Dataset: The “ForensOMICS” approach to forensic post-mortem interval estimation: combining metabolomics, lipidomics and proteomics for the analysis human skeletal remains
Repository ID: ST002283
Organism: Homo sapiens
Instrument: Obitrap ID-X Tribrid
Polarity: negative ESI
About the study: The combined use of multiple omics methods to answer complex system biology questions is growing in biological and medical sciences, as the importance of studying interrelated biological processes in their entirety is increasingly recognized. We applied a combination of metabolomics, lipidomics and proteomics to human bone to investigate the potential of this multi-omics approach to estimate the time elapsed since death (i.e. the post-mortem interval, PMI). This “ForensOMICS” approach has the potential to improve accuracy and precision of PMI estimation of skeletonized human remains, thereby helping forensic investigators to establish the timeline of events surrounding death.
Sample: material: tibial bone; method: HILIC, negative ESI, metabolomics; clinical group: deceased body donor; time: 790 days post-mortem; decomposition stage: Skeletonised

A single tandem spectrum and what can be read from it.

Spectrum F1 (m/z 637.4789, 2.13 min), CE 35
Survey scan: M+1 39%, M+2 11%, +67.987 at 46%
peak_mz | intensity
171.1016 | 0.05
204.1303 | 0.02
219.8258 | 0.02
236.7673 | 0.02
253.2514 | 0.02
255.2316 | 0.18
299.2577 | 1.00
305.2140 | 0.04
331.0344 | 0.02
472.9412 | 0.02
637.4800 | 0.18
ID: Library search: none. Formula candidates: C36H65N2O7- (80% of fragment height).
